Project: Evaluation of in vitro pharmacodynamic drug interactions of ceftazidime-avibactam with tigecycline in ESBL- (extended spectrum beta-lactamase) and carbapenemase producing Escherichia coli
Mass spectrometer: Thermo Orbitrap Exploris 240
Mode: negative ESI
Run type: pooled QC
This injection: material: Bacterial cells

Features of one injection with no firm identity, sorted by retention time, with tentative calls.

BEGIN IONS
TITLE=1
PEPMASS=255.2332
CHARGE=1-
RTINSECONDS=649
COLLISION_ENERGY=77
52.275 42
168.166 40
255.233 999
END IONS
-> The ion is C16H31O2-. A better scan would help confirm this.

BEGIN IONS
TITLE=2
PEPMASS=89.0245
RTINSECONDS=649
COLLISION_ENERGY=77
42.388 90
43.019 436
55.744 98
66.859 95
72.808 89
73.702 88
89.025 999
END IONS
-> The ion is C3H5O3-. A better scan would help confirm this.

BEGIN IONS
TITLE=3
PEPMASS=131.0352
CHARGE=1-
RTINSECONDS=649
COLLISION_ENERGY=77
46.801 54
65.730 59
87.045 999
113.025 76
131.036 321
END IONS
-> Peaks explained: 113.025 C5H5O3-, 87.045 C4H7O2-. The ion is C5H7O4-. Likely class: Fatty Acyls. Confidence 1.00.

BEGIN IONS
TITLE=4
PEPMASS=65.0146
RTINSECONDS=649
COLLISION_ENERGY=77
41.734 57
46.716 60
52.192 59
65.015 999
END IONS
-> The ion is C3HN2-. A better scan would help confirm this.

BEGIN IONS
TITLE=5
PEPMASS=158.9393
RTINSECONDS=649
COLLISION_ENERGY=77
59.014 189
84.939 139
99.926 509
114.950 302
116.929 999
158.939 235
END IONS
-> Reads as inorganic or metal-containing ion. Confidence 0.80.

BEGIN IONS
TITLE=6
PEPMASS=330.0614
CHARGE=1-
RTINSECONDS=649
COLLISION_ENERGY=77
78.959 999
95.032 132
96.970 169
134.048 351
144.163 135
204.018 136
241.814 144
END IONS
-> [M-H]- of C10H14N5O6P; probably Deoxyadenosine monophosphate, Nc1ncnc2c1ncn2C1CC(O)C(COP(=O)(O)O)O1 or a near isomer. Confidence 0.76.
Structure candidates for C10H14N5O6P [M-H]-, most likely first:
  21% Deoxyadenosine monophosphate, Nc1ncnc2c1ncn2C1CC(O)C(COP(=O)(O)O)O1
  4% Nc1ncnc2c1ncn2C1CC(OP(=O)(O)O)C(CO)O1
  75% something else

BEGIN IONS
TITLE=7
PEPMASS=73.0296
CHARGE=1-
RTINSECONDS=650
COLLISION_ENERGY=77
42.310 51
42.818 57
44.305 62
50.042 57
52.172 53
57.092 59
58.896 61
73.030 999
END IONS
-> Best ion formula, uncertain: C3H5O2-. A better scan would help confirm this.

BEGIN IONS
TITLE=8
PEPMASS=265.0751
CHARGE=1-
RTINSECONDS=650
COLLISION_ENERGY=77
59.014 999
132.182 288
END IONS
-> C10H17O6S-; most likely C10H18O6S as [M-H]-. No structure assigned. A better scan would help confirm this. Confidence 0.70.

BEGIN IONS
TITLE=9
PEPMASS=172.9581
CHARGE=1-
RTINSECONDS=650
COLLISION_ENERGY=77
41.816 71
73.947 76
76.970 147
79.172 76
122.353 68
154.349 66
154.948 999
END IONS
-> Reads as inorganic or metal-containing ion. A better scan would help confirm this. Confidence 0.78.

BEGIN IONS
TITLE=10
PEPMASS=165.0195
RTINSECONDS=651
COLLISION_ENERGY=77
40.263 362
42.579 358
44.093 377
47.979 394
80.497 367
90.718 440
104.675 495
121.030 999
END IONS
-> The ion is C8H5O4-. A better scan would help confirm this. Much of the strong signal is not assigned to this ion.

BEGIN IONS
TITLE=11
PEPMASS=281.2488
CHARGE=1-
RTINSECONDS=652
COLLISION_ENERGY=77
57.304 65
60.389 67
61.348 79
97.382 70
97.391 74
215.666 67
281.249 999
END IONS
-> The ion is C18H33O2-. A better scan would help confirm this.

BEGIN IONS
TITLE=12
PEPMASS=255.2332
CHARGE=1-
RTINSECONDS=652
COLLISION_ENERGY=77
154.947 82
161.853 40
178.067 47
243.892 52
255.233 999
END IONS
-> The ion is C16H31O2-.

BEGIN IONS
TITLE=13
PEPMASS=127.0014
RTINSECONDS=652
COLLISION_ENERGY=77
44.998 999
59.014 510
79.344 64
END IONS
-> Reads as salt cluster ion (C3H4O4Na-). Confidence 0.97.

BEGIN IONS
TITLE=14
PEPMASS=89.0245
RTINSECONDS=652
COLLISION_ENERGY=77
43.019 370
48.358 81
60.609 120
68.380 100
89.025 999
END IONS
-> The ion is C3H5O3-. A better scan would help confirm this. Confidence 0.98.

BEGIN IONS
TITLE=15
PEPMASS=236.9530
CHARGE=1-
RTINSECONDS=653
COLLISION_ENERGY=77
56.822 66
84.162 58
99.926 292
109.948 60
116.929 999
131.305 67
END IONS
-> Reads as inorganic or metal-containing ion. A better scan would help confirm this. Confidence 0.78.

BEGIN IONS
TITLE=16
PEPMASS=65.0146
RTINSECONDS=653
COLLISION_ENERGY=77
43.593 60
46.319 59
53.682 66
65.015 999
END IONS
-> The ion is C3HN2-. A better scan would help confirm this.

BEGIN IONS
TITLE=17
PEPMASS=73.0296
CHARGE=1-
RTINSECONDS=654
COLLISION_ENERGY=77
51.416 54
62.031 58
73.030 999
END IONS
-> The ion is C3H5O2-. A better scan would help confirm this.

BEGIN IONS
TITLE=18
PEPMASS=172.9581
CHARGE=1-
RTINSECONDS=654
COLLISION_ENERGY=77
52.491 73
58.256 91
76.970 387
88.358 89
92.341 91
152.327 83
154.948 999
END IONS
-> Best ion formula, uncertain: C2H5O5S2-. A better scan would help confirm this. Confidence 0.70.

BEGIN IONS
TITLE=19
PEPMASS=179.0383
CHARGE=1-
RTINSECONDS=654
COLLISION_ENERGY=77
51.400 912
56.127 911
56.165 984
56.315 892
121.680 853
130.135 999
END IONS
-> Best ion formula, uncertain: C6H11O4S-. This ion alone may not settle the call. Much of the strong signal is not assigned to this ion.

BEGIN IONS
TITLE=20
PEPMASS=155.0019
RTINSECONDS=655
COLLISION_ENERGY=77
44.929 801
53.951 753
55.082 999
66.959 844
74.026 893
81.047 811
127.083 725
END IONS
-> Best ion formula, uncertain: C3H7O5S-. A better scan would help confirm this. Much of the strong signal is not assigned to this ion.

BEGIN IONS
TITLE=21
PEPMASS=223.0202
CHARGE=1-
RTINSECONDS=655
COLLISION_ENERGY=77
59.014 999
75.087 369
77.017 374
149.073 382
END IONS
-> Reads as salt cluster ion (C6H9O6Na2-). A better scan would help confirm this. Confidence 0.95.

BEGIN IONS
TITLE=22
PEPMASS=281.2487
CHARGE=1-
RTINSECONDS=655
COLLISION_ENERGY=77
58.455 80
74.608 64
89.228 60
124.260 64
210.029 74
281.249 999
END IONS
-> Best ion formula, uncertain: C18H33O2-. A better scan would help confirm this.

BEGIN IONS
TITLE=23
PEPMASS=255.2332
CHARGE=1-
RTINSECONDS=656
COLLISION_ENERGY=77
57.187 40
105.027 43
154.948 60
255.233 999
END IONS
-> The ion is C16H31O2-. A better scan would help confirm this.

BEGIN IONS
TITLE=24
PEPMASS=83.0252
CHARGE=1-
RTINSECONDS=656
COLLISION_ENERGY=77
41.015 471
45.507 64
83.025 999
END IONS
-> The ion is C3H3N2O-. A better scan would help confirm this. Confidence 0.98.
Structure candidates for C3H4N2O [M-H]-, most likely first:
  26% 1,3-Dihydroimidazol-2-one, O=c1[nH]cc[nH]1
  4% Cyanoacetamide, N#CCC(N)=O
  4% 4H-1,3-oxazol-5-imine, N=C1CN=CO1
  66% something else

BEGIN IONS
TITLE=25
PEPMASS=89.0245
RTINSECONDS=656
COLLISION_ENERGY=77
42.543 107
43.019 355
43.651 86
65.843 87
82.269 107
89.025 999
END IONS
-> The ion is C3H5O3-. A better scan would help confirm this.
